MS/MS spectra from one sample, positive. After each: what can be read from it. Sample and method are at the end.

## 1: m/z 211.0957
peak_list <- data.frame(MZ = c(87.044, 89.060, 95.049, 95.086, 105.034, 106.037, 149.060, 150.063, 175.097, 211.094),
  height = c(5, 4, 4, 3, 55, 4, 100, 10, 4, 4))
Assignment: Tentatively 2-(2-Hydroxyethoxy)ethyl benzoate, O=C(OCCOCCO)c1ccccc1 (C11H14O4, [M+H]+). This scan alone may not settle the call. Confidence 0.66. Observed at 1.2 min.
Candidates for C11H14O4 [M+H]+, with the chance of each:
  2-(2-Hydroxyethoxy)ethyl benzoate, O=C(OCCOCCO)c1ccccc1: 66%
  none of these: 34%

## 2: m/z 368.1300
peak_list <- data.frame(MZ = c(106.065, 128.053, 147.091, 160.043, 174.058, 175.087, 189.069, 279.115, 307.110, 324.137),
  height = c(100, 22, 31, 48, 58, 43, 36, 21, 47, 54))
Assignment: Fragment formulas: 324.137 C15H22N3O3S+, 174.058 C7H12NO2S+, 106.065 C7H8N+. Ion C16H22N3O5S+, likely [M+H]+ of C16H21N3O5S; structure open. Confidence 0.80. Observed at 1.3 min.
Candidates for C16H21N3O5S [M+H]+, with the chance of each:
  CC1(C)SC(C(NC(=O)C(N)c2ccccc2)C(=O)O)NC1C(=O)O: 43%
  CC(C)(S)C(N=CC(NC(=O)C(N)c1ccccc1)C(=O)O)C(=O)O (in silico): 3%
  none of these: 54%

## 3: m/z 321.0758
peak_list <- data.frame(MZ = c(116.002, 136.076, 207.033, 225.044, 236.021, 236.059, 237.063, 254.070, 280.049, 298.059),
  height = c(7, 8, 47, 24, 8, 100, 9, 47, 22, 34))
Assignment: Best ion formula, uncertain: C14H14ClN4O3+. Confidence 0.51. Observed at 1.3 min.

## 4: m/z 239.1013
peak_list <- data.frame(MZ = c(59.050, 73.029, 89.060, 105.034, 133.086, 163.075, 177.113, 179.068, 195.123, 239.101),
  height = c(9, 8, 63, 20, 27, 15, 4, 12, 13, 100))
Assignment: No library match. No formula scored well. Small ions: 89.060 C4H9O2+, 73.029 C3H5O2+, 59.050 C3H7O+. Possible markers: 89.060 (polyethylene glycol unit). Observed at 1.3 min.

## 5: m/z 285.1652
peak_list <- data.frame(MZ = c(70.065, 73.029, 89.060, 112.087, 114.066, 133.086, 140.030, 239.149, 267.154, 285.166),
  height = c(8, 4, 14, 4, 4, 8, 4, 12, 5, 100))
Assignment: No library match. Ranked ion formulas (unconfirmed): C10H25N2O7+, score 0.27. Precursor loses H2O to 267.154. Small ions: 89.060 C4H9O2+, 73.029 C3H5O2+, 70.065 C4H8N+. Possible markers: 89.060 (polyethylene glycol unit), 70.065 (proline immonium). Observed at 1.3 min.

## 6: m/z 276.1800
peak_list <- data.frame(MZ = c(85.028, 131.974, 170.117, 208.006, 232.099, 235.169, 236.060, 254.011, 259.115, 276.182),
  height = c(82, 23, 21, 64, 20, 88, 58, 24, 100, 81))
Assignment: The ion is C13H26NO5+. This scan alone may not settle the call. Observed at 1.3 min.

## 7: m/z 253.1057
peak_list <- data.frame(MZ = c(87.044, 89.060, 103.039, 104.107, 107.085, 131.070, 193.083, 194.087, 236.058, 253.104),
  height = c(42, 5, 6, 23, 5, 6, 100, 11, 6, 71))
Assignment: Best ion formula, uncertain: C11H18NaO5+. Confidence 0.51. Observed at 1.3 min.

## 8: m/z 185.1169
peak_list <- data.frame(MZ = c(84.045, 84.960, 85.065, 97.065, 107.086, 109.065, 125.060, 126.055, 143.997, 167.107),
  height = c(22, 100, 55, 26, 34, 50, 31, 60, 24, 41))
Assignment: Main product ions: 167.107 C10H15O2+, 109.065 C7H9O+, 107.086 C8H11+, 85.065 C5H9O+. Ion C10H17O3+, likely [M+H]+ of C10H16O3; structure open. Confidence 0.82. Observed at 1.3 min.

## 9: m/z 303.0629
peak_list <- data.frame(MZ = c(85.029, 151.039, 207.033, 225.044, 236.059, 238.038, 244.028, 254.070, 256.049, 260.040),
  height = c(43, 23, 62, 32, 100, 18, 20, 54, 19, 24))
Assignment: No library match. No formula scored well. Small ions: 85.029 C4H5O2+. Observed at 1.3 min.

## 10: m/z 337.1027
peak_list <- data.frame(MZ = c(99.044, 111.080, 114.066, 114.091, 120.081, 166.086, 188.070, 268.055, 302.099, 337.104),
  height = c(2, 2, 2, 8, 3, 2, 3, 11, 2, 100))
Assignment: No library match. No formula scored well. Small ions: 120.081 C8H10N+, 114.066 C4H8N3O+. Possible markers: 120.081 (phenylalanine immonium). Observed at 1.3 min.

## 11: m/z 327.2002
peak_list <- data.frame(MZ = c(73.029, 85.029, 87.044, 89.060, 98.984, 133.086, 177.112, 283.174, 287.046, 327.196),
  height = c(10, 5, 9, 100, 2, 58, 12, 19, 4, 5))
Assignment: Fragments: 283.174 C12H27O7+, 133.086 C6H13O3+, 89.060 C4H9O2+. Tentatively heptaethylene glycol, OCCOCCOCCOCCOCCOCCOCCO (C14H30O8, [M+H]+). Confidence 0.58. Observed at 1.3 min.
Candidates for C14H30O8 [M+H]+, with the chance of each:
  heptaethylene glycol, OCCOCCOCCOCCOCCOCCOCCO: 58%
  none of these: 42%

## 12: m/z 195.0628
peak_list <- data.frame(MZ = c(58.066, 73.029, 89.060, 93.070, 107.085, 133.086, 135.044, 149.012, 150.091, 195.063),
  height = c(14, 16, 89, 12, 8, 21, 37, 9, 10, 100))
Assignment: Peaks explained: 135.044 C8H7O2+, 89.060 C4H9O2+. Best ion formula, uncertain: C8H12NaO4+. Confidence 0.79. Observed at 1.4 min.

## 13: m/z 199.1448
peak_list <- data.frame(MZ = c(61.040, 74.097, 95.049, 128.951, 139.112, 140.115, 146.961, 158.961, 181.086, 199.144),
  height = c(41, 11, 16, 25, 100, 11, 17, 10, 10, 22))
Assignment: Ion C10H19N2O2+, likely [M+H]+ of C10H18N2O2; structure open. This scan alone may not settle the call. Confidence 0.74. Observed at 1.4 min.

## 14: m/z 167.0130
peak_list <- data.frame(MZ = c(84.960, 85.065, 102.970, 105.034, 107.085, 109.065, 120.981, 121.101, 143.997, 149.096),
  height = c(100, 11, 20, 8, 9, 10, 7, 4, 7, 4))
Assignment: Likely calcium adduct ion: CaC5H7N2O2+. Confidence 0.54. Observed at 1.4 min.

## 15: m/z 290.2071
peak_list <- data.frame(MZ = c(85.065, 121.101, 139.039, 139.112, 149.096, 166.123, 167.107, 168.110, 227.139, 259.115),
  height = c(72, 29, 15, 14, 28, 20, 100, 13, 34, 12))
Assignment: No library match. Ranked ion formulas (unconfirmed): C13H28N3O4+, score 0.23. Small ions: 121.101 C9H13+. Observed at 1.4 min.

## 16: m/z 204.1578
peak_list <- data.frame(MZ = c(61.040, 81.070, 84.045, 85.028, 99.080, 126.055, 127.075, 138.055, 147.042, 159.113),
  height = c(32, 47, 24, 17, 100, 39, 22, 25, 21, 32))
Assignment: Fragments: 127.075 C7H11O2+, 99.080 C6H11O+, 81.070 C6H9+. Best ion formula, uncertain: C10H22NO3+. Confidence 0.81. Observed at 1.4 min.

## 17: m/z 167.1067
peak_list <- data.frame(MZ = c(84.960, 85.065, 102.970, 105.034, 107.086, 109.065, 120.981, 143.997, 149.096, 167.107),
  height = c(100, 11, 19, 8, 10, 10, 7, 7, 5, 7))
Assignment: Main product ions: 109.065 C7H9O+, 107.086 C8H11+, 85.065 C5H9O+. Ion C10H15O2+, likely [M+H]+ of C10H14O2; structure open. Some main peaks are unassigned, so the spectrum may be mixed. Observed at 1.4 min.

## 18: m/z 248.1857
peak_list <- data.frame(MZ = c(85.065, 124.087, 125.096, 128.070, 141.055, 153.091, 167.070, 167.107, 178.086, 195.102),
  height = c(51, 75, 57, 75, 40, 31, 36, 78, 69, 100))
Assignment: Fragments: 167.107 C10H15O2+, 153.091 C9H13O2+, 125.096 C8H13O+, 85.065 C5H9O+. The ion is C12H26NO4+. Confidence 0.98. Observed at 1.4 min.

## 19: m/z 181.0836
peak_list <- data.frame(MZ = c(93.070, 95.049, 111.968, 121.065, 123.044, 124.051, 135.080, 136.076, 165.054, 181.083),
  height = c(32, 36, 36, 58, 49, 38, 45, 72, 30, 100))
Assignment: Best ion formula, uncertain: C8H14NaO3+. This scan alone may not settle the call. Observed at 1.4 min.

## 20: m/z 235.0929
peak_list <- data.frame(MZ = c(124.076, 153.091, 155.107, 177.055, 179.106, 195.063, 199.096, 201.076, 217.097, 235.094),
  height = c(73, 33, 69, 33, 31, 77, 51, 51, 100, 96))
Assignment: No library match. No formula scored well. Observed at 1.4 min.

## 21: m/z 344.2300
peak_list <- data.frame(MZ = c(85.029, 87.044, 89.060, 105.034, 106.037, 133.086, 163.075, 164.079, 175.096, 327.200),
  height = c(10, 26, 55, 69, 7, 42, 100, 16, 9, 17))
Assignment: Assigned ions: 327.200 C14H31O8+, 163.075 C10H11O2+, 133.086 C6H13O3+, 105.034 C7H5O+, 89.060 C4H9O2+, 87.044 C4H7O2+. Likely heptaethylene glycol, OCCOCCOCCOCCOCCOCCOCCO (C14H30O8, [M+NH4]+). Confidence 0.72. Observed at 1.4 min.
Candidates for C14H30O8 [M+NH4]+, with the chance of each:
  heptaethylene glycol, OCCOCCOCCOCCOCCOCCOCCO: 72%
  none of these: 28%

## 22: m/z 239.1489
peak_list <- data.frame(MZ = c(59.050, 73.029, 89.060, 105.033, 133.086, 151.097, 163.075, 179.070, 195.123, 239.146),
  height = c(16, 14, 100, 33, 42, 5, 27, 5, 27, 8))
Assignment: Fragment formulas: 133.086 C6H13O3+, 105.033 C7H5O+, 89.060 C4H9O2+. Tentatively pentaethylene glycol, OCCOCCOCCOCCOCCO (C10H22O6, [M+H]+). Class: Organooxygen compounds. Confidence 0.69. Observed at 1.4 min.
Candidates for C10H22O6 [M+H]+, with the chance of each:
  pentaethylene glycol, OCCOCCOCCOCCOCCO: 69%
  none of these: 31%

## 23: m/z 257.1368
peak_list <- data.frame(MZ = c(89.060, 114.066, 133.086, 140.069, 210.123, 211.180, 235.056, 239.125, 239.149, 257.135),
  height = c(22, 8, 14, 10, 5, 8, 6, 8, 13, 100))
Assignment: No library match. No formula scored well. Small ions: 89.060 C4H9O2+. Possible markers: 89.060 (polyethylene glycol unit). Observed at 1.4 min.

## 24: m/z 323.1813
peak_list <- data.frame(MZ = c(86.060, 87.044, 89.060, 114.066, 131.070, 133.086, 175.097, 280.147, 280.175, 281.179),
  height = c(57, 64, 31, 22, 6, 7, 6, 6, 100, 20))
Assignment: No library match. Ranked ion formulas (unconfirmed): C13H27N2O7+, score 0.26. Precursor loses HNCO to 280.175. Small ions: 89.060 C4H9O2+, 87.044 C4H7O2+, 86.060 C4H8NO+. Possible markers: 89.060 (polyethylene glycol unit). Observed at 1.4 min.

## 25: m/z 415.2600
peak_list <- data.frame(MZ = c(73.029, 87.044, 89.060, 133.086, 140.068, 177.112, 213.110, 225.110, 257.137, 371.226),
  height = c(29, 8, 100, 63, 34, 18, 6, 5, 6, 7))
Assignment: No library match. No formula scored well. Small ions: 89.060 C4H9O2+, 87.044 C4H7O2+, 73.029 C3H5O2+. Possible markers: 89.060 (polyethylene glycol unit). Observed at 1.4 min.

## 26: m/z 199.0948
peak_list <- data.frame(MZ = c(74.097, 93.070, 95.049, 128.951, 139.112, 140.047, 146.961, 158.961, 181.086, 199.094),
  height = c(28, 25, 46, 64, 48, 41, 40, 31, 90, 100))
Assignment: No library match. No formula scored well. Small ions: 93.070 C7H9+. Observed at 1.4 min.

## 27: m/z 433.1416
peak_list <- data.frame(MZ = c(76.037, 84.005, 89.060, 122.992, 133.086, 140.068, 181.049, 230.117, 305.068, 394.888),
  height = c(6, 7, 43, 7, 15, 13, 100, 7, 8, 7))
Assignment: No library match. Ranked ion formulas (unconfirmed): C15H26N2NaO11+, score 0.32. Small ions: 89.060 C4H9O2+. Possible markers: 89.060 (polyethylene glycol unit). Observed at 1.4 min.

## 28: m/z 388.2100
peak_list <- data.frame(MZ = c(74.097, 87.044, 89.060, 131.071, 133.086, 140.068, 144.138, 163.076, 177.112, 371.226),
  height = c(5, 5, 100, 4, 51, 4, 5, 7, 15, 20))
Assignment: Fragments: 163.076 C10H11O2+, 144.138 C8H18NO+, 131.071 C6H11O3+, 87.044 C4H7O2+, 74.097 C4H12N+. Best ion formula, uncertain: C22H30NO5+. Confidence 0.64. Observed at 1.4 min.

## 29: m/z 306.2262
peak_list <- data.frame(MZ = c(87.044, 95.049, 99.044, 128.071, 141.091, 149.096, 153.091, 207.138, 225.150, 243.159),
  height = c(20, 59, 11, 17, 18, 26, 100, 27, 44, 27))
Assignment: Main product ions: 225.150 C13H21O3+, 153.091 C9H13O2+, 95.049 C6H7O+. Best ion formula, uncertain: C15H32NO5+. Confidence 0.69. Observed at 1.4 min.

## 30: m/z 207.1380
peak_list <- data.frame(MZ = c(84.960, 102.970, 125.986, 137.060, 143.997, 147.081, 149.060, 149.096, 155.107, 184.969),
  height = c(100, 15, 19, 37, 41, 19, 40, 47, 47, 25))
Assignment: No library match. No formula scored well. Observed at 1.5 min.

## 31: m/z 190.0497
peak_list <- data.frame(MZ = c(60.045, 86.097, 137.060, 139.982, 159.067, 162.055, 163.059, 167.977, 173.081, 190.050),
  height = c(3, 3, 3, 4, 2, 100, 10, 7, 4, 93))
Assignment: Likely Kynurenic acid, O=C(O)c1cc(=O)c2ccccc2[nH]1 (C10H7NO3, [M+H]+). This scan alone may not settle the call. Confidence 0.72. Observed at 1.5 min.
Candidates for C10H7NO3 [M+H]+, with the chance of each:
  Kynurenic acid, O=C(O)c1cc(=O)c2ccccc2[nH]1: 72%
  none of these: 28%

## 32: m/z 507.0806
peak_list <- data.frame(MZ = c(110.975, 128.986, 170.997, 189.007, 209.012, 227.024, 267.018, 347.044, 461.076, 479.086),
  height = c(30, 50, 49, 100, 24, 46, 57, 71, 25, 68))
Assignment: Reads as metal adduct ion. Confidence 0.75. Observed at 1.5 min.

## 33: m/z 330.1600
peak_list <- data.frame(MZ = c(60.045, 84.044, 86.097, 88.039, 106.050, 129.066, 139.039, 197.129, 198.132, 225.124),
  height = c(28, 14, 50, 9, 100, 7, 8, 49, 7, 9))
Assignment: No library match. No formula scored well. Small ions: 106.050 C3H8NO3+, 88.039 C3H6NO2+, 86.097 C5H12N+, 84.044 C4H6NO+, 60.045 C2H6NO+. Possible markers: 86.097 (leucine or isoleucine immonium). Observed at 1.5 min.

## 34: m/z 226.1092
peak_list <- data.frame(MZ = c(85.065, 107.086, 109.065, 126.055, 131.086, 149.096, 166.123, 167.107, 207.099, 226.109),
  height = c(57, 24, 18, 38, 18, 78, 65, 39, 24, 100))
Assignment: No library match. No formula scored well. Small ions: 131.086 C10H11+, 107.086 C8H11+. Observed at 1.5 min.

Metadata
Source: Homo sapiens
Instrument: Q Exactive
Study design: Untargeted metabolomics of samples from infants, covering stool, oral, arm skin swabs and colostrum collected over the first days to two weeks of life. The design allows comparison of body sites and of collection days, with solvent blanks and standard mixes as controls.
Extract: ethanol-water (9:1)
Time: day 4
Method: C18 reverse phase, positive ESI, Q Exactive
Material: feces
Accession: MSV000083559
